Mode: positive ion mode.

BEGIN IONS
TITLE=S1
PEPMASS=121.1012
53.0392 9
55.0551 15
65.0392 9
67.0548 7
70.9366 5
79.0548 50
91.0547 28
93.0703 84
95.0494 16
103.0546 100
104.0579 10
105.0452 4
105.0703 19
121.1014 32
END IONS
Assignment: Composition C9H13+; not identified further. Confidence 1.00. RT 0.2 min.
Candidates for C9H14O [M+H-H2O]+, with the chance of each: 2-methylocta-3,5,7-trien-2-ol, C=CC=CC=CC(C)(C)O: 0.12; nona-3,5,7-trien-2-ol, CC=CC=CC=CC(C)O: 0.09; 2,6-dimethylhept-5-en-3-yn-2-ol, CC(C)=CC#CC(C)(C)O: 0.04; not listed: 0.75
Fragment ions: 121.1014 precursor; 105.0703 C8H9+ (loss of CH4); 93.0703 C7H9+ (loss of C2H4); 91.0547 C7H7+ (loss of C2H6); 79.0548 C6H7+ (loss of C3H6); 67.0548 C5H7+ (loss of C4H6); 65.0392 C5H5+ (loss of C4H8); 55.0551 C4H7+ (loss of C5H6); 53.0392 C4H5+ (loss of C5H8)

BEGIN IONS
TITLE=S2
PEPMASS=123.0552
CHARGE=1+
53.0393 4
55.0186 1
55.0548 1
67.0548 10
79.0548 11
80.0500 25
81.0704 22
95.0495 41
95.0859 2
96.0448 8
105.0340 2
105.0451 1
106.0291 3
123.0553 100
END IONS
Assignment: Composition C6H7N2O+; not identified further. RT 0.2 min.

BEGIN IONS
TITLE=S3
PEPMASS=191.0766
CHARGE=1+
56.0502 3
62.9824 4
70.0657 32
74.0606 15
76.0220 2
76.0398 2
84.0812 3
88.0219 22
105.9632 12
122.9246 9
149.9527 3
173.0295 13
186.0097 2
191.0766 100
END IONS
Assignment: Low-mass fragments fit 76.0398 C2H6NO2+. RT 0.3 min.

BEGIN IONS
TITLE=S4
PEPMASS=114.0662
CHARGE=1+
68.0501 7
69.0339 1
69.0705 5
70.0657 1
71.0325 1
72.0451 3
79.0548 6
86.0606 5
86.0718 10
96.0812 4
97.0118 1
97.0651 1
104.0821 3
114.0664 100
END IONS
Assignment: Tentatively Creatinine, CN1CC(=O)NC1=N or a related isomer (C4H7N3O, [M+H]+). RT 0.1 min.

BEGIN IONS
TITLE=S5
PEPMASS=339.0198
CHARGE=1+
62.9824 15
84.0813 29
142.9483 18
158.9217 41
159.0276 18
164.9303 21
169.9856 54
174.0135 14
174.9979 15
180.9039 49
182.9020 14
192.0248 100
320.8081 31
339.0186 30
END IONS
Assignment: Reads as inorganic or metal-containing ion. Confidence 0.80. RT 0.3 min.

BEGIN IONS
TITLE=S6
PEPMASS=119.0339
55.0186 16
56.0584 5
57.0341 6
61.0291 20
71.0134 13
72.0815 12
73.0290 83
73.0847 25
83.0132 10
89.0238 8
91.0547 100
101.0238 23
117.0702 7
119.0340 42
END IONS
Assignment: C4H7O4+; most likely C4H6O4 as [M+H]+. No structure assigned. Confidence 0.89. RT 0.2 min.
Fragment ions: 119.0340 precursor; 101.0238 C4H5O3+ (loss of H2O); 89.0238 C3H5O3+ (loss of CH2O); 83.0132 C4H3O2+ (loss of 2 H2O); 73.0290 C3H5O2+ (loss of CH2O2); 71.0134 C3H3O2+ (loss of CH4O2); 61.0291 C2H5O2+ (loss of C2H2O2); 57.0341 C3H5O+ (loss of CH2O3); 55.0186 C3H3O+ (loss of CH2O2 + H2O)

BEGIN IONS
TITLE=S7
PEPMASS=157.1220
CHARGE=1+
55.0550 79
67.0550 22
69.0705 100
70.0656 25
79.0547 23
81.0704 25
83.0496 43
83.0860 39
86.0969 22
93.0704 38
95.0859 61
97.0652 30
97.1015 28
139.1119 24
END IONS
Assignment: Precursor loses H2O to 139.1119, C2H4O2 to 97.1015. Low-mass fragments fit 97.1015 C7H13+, 97.0652 C6H9O+, 95.0859 C7H11+, 86.0969 C5H12N+, 83.0860 C6H11+, 83.0496 C5H7O+, 81.0704 C6H9+, 69.0705 C5H9+, 67.0550 C5H7+, 55.0550 C4H7+. Commonly read as 86.0969 (leucine or isoleucine immonium), though other structures fit. RT 0.1 min.

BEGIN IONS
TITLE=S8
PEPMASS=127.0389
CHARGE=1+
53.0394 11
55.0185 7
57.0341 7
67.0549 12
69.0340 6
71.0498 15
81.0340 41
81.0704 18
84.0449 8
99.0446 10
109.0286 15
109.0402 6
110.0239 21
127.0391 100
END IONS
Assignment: Precursor loses H2O to 109.0286, CO to 99.0446, CH2O2 to 81.0340, C2H2O3 to 53.0394. Low-mass fragments fit 99.0446 C5H7O2+, 81.0340 C5H5O+, 71.0498 C4H7O+, 69.0340 C4H5O+, 67.0549 C5H7+, 57.0341 C3H5O+, 55.0185 C3H3O+, 53.0394 C4H5+. RT 0.0 min.

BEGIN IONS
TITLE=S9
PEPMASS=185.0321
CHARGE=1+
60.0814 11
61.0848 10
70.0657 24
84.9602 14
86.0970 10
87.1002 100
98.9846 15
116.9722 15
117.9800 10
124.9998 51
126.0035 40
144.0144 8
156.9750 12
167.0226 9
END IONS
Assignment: Ion formula probably C5H10KN2O3+. This ion alone may not settle the call. RT 0.3 min.

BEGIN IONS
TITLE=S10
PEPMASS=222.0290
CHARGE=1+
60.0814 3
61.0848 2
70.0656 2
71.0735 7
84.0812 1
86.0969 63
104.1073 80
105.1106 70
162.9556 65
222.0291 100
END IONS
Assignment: [M+K]+ of C5H14NO4P, probably Phosphocholine, C[N+](C)(C)CCOP(=O)([O-])O. Confidence 0.81. RT 0.2 min.
Candidates for C5H14NO4P [M+K]+, with the chance of each: Phosphocholine, C[N+](C)(C)CCOP(=O)([O-])O: 0.81; not listed: 0.19
Fragment ions: 222.0291 precursor; 162.9556 C2H5KO4P+ (loss of C3H9N); 104.1073 C5H14NO+ choline; 86.0969 C5H12N+

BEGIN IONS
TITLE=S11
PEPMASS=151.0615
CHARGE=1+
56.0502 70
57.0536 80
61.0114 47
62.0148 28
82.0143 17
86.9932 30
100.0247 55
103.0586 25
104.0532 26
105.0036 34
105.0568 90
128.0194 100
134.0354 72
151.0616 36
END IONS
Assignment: Composition C5H12NO2S+; not identified further. The selected precursor is its M+1 isotope peak. RT 0.3 min.

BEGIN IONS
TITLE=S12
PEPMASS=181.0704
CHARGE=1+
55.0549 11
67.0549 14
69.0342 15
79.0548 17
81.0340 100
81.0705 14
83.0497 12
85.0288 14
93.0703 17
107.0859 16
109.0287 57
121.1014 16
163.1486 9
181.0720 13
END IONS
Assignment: Tentatively myo-Inositol, OC1C(O)C(O)C(O)C(O)C1O or a related isomer (C6H12O6, [M+H]+). Likely class: Organooxygen compounds. Confidence 0.64. RT 0.1 min.
Candidates for C6H12O6 [M+H]+, with the chance of each: myo-Inositol, OC1C(O)C(O)C(O)C(O)C1O: 0.64; not listed: 0.36
Fragment ions: 181.0720 precursor; 109.0287 C6H5O2+ (loss of H8O4); 85.0288 C4H5O2+ (loss of C2H8O4); 83.0497 C5H7O+ (loss of CH6O5); 81.0340 C5H5O+; 69.0342 C4H5O+; 67.0549 C5H7+; 55.0549 C4H7+

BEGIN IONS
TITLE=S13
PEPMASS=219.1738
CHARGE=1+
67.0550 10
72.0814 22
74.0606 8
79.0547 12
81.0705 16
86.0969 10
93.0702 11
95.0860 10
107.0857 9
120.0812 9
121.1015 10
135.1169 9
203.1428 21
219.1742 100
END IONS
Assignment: Low-mass fragments fit 135.1169 C10H15+, 121.1015 C9H13+, 107.0857 C8H11+, 95.0860 C7H11+, 93.0702 C7H9+, 81.0705 C6H9+, 79.0547 C6H7+, 67.0550 C5H7+. RT 0.1 min.

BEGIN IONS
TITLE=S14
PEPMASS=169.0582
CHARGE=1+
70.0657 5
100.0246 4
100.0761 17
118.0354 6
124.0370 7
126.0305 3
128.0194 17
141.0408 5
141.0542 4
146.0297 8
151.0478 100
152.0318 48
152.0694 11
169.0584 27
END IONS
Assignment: [M+Na]+ of C5H10N2O3, probably Glutamine, NC(=O)CCC(N)C(=O)O. Confidence 0.87. RT 0.3 min.
Candidates for C5H10N2O3 [M+Na]+, with the chance of each: Glutamine, NC(=O)CCC(N)C(=O)O: 0.87; not listed: 0.13
Fragment ions: 169.0584 precursor; 152.0318 C5H7NNaO3+ (loss of NH3); 151.0478 C5H8N2NaO2+ (loss of H2O); 124.0370 C4H7NNaO2+ (loss of CH3NO); 100.0761 C5H10NO+ (loss of NNaO2); 70.0657 C4H8N+ (loss of CH2NNaO3)

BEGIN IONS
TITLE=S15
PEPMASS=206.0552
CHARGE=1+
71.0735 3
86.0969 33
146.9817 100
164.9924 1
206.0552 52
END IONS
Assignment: [M+Na]+ of C5H14NO4P, probably Phosphocholine, C[N+](C)(C)CCOP(=O)([O-])O. Confidence 0.90. RT 0.2 min.
Candidates for C5H14NO4P [M+Na]+, with the chance of each: Phosphocholine, C[N+](C)(C)CCOP(=O)([O-])O: 0.90; not listed: 0.10
Fragment ions: 206.0552 precursor; 146.9817 C2H5NaO4P+ (loss of C3H9N); 86.0969 C5H12N+

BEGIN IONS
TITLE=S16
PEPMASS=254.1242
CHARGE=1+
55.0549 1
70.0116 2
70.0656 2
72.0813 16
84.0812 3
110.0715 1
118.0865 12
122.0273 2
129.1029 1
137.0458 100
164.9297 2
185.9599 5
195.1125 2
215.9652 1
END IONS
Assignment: Ion formula probably C10H16N5O3+. Confidence 0.71. RT 0.3 min.
Candidates for C10H12N4O3 [M+NH4]+, with the chance of each: Didanosine, O=c1nc[nH]c2c1ncn2C1CCC(CO)O1: 0.30; not listed: 0.70
Fragment ions: 137.0458 C5H5N4O+; 118.0865 C5H12NO2+; 72.0813 C4H10N+

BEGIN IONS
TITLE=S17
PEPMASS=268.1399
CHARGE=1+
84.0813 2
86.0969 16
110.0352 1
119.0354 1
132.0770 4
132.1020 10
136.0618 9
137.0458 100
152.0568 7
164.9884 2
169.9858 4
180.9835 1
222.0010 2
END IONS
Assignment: C11H18N5O3+; most likely C11H17N5O3 as [M+H]+. No structure assigned. Confidence 0.90. RT 0.3 min.
Fragment ions: 152.0568 C5H6N5O+; 137.0458 C5H5N4O+; 136.0618 C5H6N5+; 132.1020 C6H14NO2+; 86.0969 C5H12N+

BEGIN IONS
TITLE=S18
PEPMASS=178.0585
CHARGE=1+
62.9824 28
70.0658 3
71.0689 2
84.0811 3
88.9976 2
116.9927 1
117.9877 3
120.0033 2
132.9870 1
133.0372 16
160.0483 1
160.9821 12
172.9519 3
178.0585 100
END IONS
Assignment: Composition C6H9N3NaO2+; not identified further. RT 0.3 min.

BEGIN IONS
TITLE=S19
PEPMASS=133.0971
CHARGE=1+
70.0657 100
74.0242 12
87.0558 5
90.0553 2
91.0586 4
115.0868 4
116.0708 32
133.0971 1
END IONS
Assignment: [M+H]+ of C5H12N2O2, probably Ornithine, NCCCC(N)C(=O)O. Confidence 0.82. RT 0.2 min.
Candidates for C5H12N2O2 [M+H]+, with the chance of each: Ornithine, NCCCC(N)C(=O)O: 0.82; not listed: 0.18
Fragment ions: 133.0971 precursor; 116.0708 C5H10NO2+ (loss of NH3); 115.0868 C5H11N2O+ (loss of H2O); 87.0558 C3H7N2O+ (loss of C2H6O); 74.0242 C2H4NO2+ (loss of C3H9N); 70.0657 C4H8N+ (loss of CH5NO2)

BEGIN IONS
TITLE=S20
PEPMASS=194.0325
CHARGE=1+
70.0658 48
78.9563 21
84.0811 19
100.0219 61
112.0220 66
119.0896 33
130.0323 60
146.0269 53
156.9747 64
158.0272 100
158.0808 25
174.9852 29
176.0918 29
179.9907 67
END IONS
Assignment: Unknown. RT 0.3 min.

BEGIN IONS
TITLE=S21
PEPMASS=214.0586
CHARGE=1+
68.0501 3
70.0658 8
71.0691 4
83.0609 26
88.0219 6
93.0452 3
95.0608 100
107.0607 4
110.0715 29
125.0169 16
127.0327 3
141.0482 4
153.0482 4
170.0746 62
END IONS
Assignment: Low-mass fragments fit 95.0608 C5H7N2+, 83.0609 C4H7N2+. RT 0.3 min.

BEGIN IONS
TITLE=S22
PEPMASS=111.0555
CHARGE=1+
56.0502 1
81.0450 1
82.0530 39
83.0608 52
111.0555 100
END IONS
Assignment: [M+H]+ of C5H6N2O, probably Imidazole-4-acetaldehyde, O=CCc1c[nH]cn1. Likely class: Azoles. Confidence 0.82. RT 0.3 min.
Candidates for C5H6N2O [M+H]+, with the chance of each: Imidazole-4-acetaldehyde, O=CCc1c[nH]cn1: 0.82; not listed: 0.18
Fragment ions: 111.0555 precursor; 83.0608 C4H7N2+ (loss of CO)

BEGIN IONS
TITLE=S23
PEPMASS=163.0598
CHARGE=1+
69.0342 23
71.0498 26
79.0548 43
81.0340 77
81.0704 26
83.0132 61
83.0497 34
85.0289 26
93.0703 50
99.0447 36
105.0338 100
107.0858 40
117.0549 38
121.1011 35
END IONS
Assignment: Composition C6H11O5+; not identified further. Confidence 0.98. RT 0.1 min.
Fragment ions: 117.0549 C5H9O3+ (loss of CH2O2); 99.0447 C5H7O2+ (loss of CH2O2 + H2O); 85.0289 C4H5O2+ (loss of C2H6O3); 83.0497 C5H7O+ (loss of CH4O4); 83.0132 C4H3O2+ (loss of C2H8O3); 81.0340 C5H5O+ (loss of CH6O4); 71.0498 C4H7O+ (loss of C2H4O4); 69.0342 C4H5O+ (loss of C2H6O4)

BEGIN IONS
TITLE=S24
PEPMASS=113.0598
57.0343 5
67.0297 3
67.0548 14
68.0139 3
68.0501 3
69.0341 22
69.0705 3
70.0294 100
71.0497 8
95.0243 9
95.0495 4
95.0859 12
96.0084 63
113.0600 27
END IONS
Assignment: C6H9O2+; most likely C6H8O2 as [M+H]+. No structure assigned. RT 0.1 min.

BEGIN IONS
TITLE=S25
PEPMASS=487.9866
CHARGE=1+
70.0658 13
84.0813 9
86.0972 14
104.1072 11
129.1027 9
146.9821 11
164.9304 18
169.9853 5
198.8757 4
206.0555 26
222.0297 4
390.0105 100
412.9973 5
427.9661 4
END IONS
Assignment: Precursor loses H3PO4 to 390.0105. Low-mass fragments fit 129.1027 C6H13N2O+, 104.1072 C5H14NO+, 86.0972 C5H12N+, 84.0813 C5H10N+, 70.0658 C4H8N+. RT 0.4 min.

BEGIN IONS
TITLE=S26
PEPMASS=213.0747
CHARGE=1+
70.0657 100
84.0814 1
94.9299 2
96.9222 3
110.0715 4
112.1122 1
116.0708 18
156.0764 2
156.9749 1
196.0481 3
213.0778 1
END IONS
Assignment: Tentatively Arginine, NC(N)=NCCCC(N)C(=O)O (C6H14N4O2, [M+K]+). This ion alone may not settle the call. Confidence 0.63. RT 0.3 min.
Fragment ions: 213.0778 precursor; 116.0708 C5H10NO2+ (loss of CH4KN3); 70.0657 C4H8N+

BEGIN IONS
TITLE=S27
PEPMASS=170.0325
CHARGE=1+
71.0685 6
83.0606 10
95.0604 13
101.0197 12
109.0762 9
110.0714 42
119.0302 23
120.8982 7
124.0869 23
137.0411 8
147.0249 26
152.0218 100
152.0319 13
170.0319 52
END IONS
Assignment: Precursor loses H2O to 152.0218. RT 0.3 min.

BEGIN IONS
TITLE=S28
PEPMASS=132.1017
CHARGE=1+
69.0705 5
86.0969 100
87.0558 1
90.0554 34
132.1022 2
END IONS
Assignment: Tentatively Leucine, CC(C)CC(N)C(=O)O or a related isomer (C6H13NO2, [M+H]+). Confidence 0.55. RT 0.4 min.
Candidates for C6H13NO2 [M+H]+, with the chance of each: Leucine, CC(C)CC(N)C(=O)O: 0.55; Isoleucine, CCC(C)C(N)C(=O)O: 0.06; not listed: 0.39
Fragment ions: 132.1022 precursor; 90.0554 C3H8NO2+ (loss of C3H6); 86.0969 C5H12N+ (loss of CH2O2); 69.0705 C5H9+ (loss of CH5NO2)

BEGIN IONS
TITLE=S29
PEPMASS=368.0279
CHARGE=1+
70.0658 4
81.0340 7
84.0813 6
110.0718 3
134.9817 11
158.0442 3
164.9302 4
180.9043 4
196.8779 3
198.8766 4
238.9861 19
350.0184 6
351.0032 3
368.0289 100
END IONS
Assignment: Precursor loses NH3 to 351.0032, H2O to 350.0184, C5H7NO3 to 238.9861. Low-mass fragments fit 84.0813 C5H10N+, 81.0340 C5H5O+, 70.0658 C4H8N+. Commonly read as 84.0813 (lysine or pipecolate immonium), 70.0658 (proline immonium), though other structures fit. RT 0.3 min.

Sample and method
Organism or sample type: Golden Syrian hamster
Instrument: Q Exactive Plus
Health: infected with Leishmania donovani
Method: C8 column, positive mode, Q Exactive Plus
Treatment: antibiotics
Material: gut
Dataset: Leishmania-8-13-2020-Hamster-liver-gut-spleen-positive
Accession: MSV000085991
